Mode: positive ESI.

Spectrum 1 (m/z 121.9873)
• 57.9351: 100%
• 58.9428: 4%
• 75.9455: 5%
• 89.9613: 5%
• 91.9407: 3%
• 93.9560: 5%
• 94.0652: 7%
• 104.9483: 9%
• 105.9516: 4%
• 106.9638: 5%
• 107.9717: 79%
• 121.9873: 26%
Likely inorganic or metal-containing ion. Estimated probability 0.80. RT 20.1 min.

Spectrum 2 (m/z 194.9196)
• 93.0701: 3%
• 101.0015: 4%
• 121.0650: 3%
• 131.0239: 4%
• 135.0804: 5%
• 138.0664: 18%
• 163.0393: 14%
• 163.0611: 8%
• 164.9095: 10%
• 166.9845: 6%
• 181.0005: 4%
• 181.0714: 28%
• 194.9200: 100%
Precursor loses CH2O to 164.9095. No confident formula. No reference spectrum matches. RT 20.1 min.

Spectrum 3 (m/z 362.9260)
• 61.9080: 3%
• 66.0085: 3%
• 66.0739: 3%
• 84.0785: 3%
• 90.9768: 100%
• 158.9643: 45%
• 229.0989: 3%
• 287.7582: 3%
Reads as salt cluster ion (C5H5O10Na6+). A better scan would help confirm this. Estimated probability 0.92. RT 20.1 min.

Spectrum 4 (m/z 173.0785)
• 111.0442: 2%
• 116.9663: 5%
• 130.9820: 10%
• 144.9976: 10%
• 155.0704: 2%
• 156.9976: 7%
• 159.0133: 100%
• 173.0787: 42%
Ion formula probably C6H14NaO4+. Another ion of the same compound would help confirm this. Some main peaks are unassigned, so the spectrum may be mixed. RT 20.1 min.

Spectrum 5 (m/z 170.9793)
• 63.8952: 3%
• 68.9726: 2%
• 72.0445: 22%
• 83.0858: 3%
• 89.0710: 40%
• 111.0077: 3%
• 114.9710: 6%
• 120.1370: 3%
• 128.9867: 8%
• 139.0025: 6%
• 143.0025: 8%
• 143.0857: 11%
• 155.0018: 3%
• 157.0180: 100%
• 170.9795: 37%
No confident formula. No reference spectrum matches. RT 20.2 min.

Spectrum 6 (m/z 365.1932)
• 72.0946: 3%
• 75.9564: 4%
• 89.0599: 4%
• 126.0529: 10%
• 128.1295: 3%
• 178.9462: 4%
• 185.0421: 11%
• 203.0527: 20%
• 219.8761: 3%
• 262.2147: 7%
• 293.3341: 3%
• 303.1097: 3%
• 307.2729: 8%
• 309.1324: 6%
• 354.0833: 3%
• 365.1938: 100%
Ion formula probably C18H30NaO6+. A better scan would help confirm this. RT 20.2 min.

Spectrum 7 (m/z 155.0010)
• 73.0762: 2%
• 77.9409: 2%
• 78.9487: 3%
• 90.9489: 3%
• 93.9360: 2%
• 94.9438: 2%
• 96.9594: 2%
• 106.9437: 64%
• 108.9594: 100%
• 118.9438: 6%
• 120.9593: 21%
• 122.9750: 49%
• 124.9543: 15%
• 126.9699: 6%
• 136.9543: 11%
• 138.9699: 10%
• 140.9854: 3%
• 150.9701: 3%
Precursor loses CH4O to 122.9750, C2H6O to 108.9594. No confident formula. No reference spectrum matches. RT 20.2 min.

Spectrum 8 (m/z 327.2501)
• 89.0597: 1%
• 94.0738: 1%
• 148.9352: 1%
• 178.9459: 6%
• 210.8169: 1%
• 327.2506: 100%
Ion formula C17H36NaO4+; adduct and structure open. Another ion of the same compound would help confirm this. RT 20.2 min.

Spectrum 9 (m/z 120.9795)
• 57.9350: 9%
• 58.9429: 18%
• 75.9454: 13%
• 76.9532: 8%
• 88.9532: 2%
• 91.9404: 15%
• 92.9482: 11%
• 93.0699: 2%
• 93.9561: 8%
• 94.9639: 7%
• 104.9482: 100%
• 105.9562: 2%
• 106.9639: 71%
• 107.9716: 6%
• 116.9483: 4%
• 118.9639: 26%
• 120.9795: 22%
Likely inorganic or metal-containing ion. Estimated probability 0.80. RT 20.2 min.

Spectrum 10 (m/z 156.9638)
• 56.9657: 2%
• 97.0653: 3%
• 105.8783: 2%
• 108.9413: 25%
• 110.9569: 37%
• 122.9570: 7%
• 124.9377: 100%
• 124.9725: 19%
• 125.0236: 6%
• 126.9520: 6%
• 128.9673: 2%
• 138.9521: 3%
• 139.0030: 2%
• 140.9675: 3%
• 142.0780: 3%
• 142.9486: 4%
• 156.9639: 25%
Likely inorganic or metal-containing ion. Estimated probability 0.80. RT 20.2 min.

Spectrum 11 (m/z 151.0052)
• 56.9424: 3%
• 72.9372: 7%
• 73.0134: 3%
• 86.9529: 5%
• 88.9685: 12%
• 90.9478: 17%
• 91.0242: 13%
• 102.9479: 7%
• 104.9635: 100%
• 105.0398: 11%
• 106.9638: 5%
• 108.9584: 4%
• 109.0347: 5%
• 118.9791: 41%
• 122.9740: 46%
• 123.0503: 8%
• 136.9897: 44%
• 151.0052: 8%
Reads as iron adduct ion (FeC3H11O3+). Estimated probability 0.97. RT 20.3 min.

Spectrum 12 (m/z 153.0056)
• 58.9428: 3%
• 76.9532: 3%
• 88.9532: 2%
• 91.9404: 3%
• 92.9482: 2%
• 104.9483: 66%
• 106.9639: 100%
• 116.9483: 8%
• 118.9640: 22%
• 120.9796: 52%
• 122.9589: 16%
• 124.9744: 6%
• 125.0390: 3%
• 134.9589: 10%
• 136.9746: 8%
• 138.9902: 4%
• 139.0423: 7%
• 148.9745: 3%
Likely inorganic or metal-containing ion. Estimated probability 0.80. RT 20.3 min.

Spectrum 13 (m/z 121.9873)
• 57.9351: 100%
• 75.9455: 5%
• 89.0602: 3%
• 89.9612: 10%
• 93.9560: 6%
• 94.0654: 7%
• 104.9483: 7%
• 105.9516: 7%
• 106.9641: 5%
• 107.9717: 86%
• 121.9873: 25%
Likely inorganic or metal-containing ion. Estimated probability 0.80. RT 20.3 min.

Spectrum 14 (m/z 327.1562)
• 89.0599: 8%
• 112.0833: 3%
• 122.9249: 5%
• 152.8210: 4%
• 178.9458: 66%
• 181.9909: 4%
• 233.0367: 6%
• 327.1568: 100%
Ion formula probably C18H24NaO4+. Another ion of the same compound would help confirm this. RT 20.3 min.

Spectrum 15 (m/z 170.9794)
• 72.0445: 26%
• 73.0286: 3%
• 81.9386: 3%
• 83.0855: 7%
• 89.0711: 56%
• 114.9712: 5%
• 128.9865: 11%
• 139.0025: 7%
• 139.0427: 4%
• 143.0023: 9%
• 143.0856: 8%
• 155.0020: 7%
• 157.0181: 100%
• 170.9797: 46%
No confident formula. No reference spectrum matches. RT 20.4 min.

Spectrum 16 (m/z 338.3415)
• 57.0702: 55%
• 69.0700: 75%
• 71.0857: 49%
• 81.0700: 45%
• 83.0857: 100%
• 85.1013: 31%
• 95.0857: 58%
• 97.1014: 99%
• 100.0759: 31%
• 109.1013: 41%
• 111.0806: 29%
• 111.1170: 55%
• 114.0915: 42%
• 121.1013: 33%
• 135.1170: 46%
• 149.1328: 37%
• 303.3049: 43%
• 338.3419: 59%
Likely formula C22H43NO ([M+H]+, ion C22H44NO+). Likely class: Fatty Acyls. Estimated probability 0.95. RT 20.4 min.
Fragment ions: 338.3419 C22H44NO+ precursor; 303.3049 C22H39+ loss of H2O + NH3; 149.1328 C11H17+; 135.1170 C10H15+; 121.1013 C9H13+; 114.0915 C6H12NO+; 111.1170 C8H15+; 111.0806 C7H11O+; 109.1013 C8H13+; 100.0759 C5H10NO+; 97.1014 C7H13+; 95.0857 C7H11+; 85.1013 C6H13+; 83.0857 C6H11+; 81.0700 C6H9+; 71.0857 C5H11+; 69.0700 C5H9+; 57.0702 C4H9+

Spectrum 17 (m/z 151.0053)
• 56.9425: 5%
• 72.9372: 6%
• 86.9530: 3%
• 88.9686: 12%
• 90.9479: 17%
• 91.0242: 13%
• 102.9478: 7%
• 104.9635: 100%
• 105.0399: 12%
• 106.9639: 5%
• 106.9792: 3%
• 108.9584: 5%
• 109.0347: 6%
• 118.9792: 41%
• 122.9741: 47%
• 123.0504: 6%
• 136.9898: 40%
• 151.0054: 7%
Reads as iron adduct ion (FeC3H11O3+). Estimated probability 0.97. RT 20.4 min.

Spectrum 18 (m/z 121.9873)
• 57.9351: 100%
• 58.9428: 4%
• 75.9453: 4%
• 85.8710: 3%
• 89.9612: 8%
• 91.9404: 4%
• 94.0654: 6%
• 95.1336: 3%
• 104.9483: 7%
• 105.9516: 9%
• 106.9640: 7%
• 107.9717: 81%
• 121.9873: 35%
Likely inorganic or metal-containing ion. Estimated probability 0.80. RT 20.5 min.

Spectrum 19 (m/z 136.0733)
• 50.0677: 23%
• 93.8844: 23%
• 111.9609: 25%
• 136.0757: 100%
Ion formula probably C6H11NNaO+. RT 20.5 min.

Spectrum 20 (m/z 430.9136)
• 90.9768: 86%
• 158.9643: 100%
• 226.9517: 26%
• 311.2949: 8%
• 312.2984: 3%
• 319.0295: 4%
Likely inorganic or metal-containing ion. Estimated probability 0.80. RT 20.5 min.

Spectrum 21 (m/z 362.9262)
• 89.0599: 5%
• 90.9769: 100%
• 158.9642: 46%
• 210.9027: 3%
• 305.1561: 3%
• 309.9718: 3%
Reads as salt cluster ion (C5H5O10Na6+). Estimated probability 0.94. RT 20.5 min.

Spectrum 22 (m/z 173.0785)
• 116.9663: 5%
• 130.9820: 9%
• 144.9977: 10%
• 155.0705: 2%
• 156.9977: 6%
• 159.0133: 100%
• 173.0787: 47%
Ion formula probably C6H14NaO4+. Another ion of the same compound would help confirm this. Some main peaks are unassigned, so the spectrum may be mixed. RT 20.5 min.

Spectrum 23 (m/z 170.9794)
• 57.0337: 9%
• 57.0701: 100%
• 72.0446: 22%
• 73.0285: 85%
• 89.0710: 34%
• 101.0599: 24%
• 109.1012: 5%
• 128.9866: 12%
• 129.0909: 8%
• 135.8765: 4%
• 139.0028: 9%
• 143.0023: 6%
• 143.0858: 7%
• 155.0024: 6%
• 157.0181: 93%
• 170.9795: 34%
No confident formula. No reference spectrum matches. RT 20.5 min.

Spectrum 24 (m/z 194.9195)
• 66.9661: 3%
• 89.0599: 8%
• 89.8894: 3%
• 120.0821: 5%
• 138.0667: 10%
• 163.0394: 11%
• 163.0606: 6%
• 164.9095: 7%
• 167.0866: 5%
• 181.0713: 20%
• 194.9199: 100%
Precursor loses CH2O to 164.9095. No confident formula. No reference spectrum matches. RT 20.6 min.

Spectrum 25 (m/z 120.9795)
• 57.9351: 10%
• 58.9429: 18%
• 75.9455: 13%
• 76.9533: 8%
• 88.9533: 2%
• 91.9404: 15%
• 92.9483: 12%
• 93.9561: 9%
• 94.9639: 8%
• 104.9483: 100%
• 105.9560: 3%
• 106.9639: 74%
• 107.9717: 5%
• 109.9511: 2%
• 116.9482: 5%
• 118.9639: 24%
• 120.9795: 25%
Likely inorganic or metal-containing ion. Estimated probability 0.80. RT 20.6 min.

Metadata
Acquired on: Q Exactive HF
Study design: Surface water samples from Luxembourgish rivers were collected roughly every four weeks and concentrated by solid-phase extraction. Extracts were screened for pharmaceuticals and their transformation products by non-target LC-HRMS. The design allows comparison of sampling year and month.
Method: LC-HRMS Q Exactive HF, positive mode
Extract: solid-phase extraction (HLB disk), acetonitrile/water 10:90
Material: river surface water
Setting: river, Luxembourg monitoring
Dataset: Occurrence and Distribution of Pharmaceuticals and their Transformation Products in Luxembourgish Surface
